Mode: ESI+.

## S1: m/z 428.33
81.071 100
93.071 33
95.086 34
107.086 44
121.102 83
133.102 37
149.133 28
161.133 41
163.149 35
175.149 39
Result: By mass alone: 163.149 C12H19+, 161.133 C12H17+, 149.133 C11H17+, 107.086 C8H11+, 95.086 C7H11+, 93.071 C7H9+, 81.071 C6H9+. Eluted at 424 s.

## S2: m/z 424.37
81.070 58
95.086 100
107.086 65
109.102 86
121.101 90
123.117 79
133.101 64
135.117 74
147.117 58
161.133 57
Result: By mass alone: 161.133 C12H17+, 109.102 C8H13+, 107.086 C8H11+, 95.086 C7H11+, 81.070 C6H9+. Eluted at 422 s.

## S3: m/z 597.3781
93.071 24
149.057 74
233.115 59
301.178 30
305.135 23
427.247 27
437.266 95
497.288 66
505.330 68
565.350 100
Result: By mass alone: 93.071 C7H9+. Eluted at 422 s.

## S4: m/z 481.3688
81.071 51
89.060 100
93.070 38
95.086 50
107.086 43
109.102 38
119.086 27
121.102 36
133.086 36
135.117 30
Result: By mass alone: 119.086 C9H11+, 109.102 C8H13+, 107.086 C8H11+, 95.086 C7H11+, 93.070 C7H9+, 89.060 C4H9O2+, 81.071 C6H9+. Often a marker: 89.060 (polyethylene glycol unit); isomers are possible. Eluted at 424 s.

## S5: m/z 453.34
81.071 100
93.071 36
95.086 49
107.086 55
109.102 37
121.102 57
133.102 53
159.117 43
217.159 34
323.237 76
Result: By mass alone: 159.117 C12H15+, 109.102 C8H13+, 107.086 C8H11+, 95.086 C7H11+, 93.071 C7H9+, 81.071 C6H9+. Eluted at 412 s.

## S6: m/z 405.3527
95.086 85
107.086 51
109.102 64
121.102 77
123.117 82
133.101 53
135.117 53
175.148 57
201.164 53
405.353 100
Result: By mass alone: 109.102 C8H13+, 107.086 C8H11+, 95.086 C7H11+. Eluted at 413 s.

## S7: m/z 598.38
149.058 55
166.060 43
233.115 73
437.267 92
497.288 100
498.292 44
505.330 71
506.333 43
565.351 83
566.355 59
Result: Unknown. Eluted at 424 s.

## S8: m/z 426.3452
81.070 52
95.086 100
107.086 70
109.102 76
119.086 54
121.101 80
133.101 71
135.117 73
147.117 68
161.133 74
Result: Tentative composition C29H45O2+. What was isolated is the M+1 isotope of that ion. Eluted at 422 s.

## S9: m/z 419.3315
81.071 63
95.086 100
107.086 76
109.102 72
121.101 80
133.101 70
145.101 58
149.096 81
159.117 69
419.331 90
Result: By mass alone: 159.117 C12H15+, 109.102 C8H13+, 107.086 C8H11+, 95.086 C7H11+, 81.071 C6H9+. Eluted at 411 s.

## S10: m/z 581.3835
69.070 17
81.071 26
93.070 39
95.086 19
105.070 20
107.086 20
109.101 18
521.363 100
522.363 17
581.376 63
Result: By mass alone: 109.101 C8H13+, 107.086 C8H11+, 105.070 C8H9+, 95.086 C7H11+, 93.070 C7H9+, 81.071 C6H9+, 69.070 C5H9+. Eluted at 415 s.

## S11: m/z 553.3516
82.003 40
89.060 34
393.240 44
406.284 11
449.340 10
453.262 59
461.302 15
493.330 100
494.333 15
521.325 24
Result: By mass alone: 89.060 C4H9O2+. Often a marker: 89.060 (polyethylene glycol unit); isomers are possible. Eluted at 422 s.

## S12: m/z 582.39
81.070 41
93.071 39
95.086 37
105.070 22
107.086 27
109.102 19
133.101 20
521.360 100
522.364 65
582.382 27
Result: By mass alone: 109.102 C8H13+, 107.086 C8H11+, 105.070 C8H9+, 95.086 C7H11+, 93.071 C7H9+, 81.070 C6H9+. Eluted at 425 s.

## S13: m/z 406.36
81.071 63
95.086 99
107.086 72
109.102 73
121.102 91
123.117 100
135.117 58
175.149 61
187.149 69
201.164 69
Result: By mass alone: 109.102 C8H13+, 107.086 C8H11+, 95.086 C7H11+, 81.071 C6H9+. Eluted at 409 s.

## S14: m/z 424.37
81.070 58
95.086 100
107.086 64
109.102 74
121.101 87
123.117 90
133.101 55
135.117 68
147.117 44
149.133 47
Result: By mass alone: 149.133 C11H17+, 109.102 C8H13+, 107.086 C8H11+, 95.086 C7H11+, 81.070 C6H9+. Eluted at 410 s.

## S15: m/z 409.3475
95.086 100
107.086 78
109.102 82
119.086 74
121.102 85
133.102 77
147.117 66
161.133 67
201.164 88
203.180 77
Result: By mass alone: 161.133 C12H17+, 119.086 C9H11+, 109.102 C8H13+, 107.086 C8H11+, 95.086 C7H11+. Eluted at 413 s.

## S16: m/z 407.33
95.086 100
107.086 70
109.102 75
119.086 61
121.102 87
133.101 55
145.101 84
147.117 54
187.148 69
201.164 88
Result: By mass alone: 119.086 C9H11+, 109.102 C8H13+, 107.086 C8H11+, 95.086 C7H11+. Eluted at 409 s.

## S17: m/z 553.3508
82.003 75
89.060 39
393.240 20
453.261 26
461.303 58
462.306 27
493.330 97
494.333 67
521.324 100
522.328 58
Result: By mass alone: 89.060 C4H9O2+. Often a marker: 89.060 (polyethylene glycol unit); isomers are possible. Eluted at 423 s.

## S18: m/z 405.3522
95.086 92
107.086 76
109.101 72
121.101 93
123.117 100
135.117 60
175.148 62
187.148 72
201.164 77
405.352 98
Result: By mass alone: 109.101 C8H13+, 107.086 C8H11+, 95.086 C7H11+. Eluted at 410 s.

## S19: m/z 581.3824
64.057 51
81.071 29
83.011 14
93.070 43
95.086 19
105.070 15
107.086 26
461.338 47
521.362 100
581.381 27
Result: By mass alone: 107.086 C8H11+, 105.070 C8H9+, 95.086 C7H11+, 93.070 C7H9+, 81.071 C6H9+. Eluted at 422 s.

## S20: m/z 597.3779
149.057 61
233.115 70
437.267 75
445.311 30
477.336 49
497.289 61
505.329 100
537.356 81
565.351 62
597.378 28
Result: Not annotated. Eluted at 412 s.

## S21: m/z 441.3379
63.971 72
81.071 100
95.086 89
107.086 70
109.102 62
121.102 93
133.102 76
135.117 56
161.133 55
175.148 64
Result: By mass alone: 161.133 C12H17+, 109.102 C8H13+, 107.086 C8H11+, 95.086 C7H11+, 81.071 C6H9+. Eluted at 424 s.

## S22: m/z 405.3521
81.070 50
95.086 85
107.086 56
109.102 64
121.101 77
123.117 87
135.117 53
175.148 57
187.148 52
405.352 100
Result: By mass alone: 109.102 C8H13+, 107.086 C8H11+, 95.086 C7H11+, 81.070 C6H9+. Eluted at 417 s.

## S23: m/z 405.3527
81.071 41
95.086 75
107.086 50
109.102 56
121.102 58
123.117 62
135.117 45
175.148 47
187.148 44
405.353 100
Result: By mass alone: 109.102 C8H13+, 107.086 C8H11+, 95.086 C7H11+, 81.071 C6H9+. Eluted at 421 s.

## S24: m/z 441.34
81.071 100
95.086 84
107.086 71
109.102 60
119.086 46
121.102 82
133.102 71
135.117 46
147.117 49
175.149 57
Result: By mass alone: 119.086 C9H11+, 109.102 C8H13+, 107.086 C8H11+, 95.086 C7H11+, 81.071 C6H9+. Eluted at 421 s.

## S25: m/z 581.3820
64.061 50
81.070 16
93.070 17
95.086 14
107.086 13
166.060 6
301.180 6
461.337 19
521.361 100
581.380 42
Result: By mass alone: 107.086 C8H11+, 95.086 C7H11+, 93.070 C7H9+, 81.070 C6H9+. Eluted at 418 s.

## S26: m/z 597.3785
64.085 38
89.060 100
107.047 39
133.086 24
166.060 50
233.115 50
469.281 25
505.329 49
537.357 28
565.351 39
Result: By mass alone: 89.060 C4H9O2+. Often a marker: 89.060 (polyethylene glycol unit); isomers are possible. Eluted at 419 s.

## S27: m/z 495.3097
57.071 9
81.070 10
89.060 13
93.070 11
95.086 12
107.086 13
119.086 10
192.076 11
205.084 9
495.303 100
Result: By mass alone: 119.086 C9H11+, 107.086 C8H11+, 95.086 C7H11+, 93.070 C7H9+, 89.060 C4H9O2+, 81.070 C6H9+, 57.071 C4H9+. Often a marker: 89.060 (polyethylene glycol unit); isomers are possible. Eluted at 415 s.

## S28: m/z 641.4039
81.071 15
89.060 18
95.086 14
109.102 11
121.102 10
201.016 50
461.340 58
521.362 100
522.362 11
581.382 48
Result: By mass alone: 109.102 C8H13+, 95.086 C7H11+, 89.060 C4H9O2+, 81.071 C6H9+. Often a marker: 89.060 (polyethylene glycol unit); isomers are possible. Eluted at 413 s.

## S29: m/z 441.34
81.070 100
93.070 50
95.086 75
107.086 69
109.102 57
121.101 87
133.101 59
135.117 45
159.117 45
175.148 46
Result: By mass alone: 159.117 C12H15+, 109.102 C8H13+, 107.086 C8H11+, 95.086 C7H11+, 93.070 C7H9+, 81.070 C6H9+. Eluted at 416 s.

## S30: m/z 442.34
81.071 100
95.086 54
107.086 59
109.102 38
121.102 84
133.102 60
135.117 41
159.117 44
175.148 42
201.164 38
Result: By mass alone: 159.117 C12H15+, 109.102 C8H13+, 107.086 C8H11+, 95.086 C7H11+, 81.071 C6H9+. Eluted at 421 s.

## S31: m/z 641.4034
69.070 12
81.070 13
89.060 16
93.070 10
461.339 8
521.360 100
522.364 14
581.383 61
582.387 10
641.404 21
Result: By mass alone: 93.070 C7H9+, 89.060 C4H9O2+, 81.070 C6H9+, 69.070 C5H9+. Often a marker: 89.060 (polyethylene glycol unit); isomers are possible. Eluted at 417 s.

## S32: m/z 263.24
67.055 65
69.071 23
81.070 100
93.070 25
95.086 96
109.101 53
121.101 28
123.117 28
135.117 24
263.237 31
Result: No confident match or formula. Eluted at 408 s.

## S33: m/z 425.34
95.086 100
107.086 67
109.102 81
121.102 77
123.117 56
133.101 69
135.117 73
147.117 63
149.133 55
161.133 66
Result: By mass alone: 161.133 C12H17+, 149.133 C11H17+, 109.102 C8H13+, 107.086 C8H11+, 95.086 C7H11+. Eluted at 422 s.

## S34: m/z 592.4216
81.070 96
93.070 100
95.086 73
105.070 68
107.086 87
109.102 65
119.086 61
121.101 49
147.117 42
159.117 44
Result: By mass alone: 159.117 C12H15+, 119.086 C9H11+, 109.102 C8H13+, 107.086 C8H11+, 105.070 C8H9+, 95.086 C7H11+, 93.070 C7H9+, 81.070 C6H9+. Eluted at 423 s.

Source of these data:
Species: Euphorbiaceae
MS platform: Q-Exactive Plus
Preparation in this study: Crude EtOAc extracts of plant material; LC-MS/MS on Q-Exactive Plus, data-dependent MS2, positive ionisation.
Sample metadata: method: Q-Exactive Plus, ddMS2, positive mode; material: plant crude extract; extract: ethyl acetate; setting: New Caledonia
Dataset: New Caledonian Euphorbiaceae part2
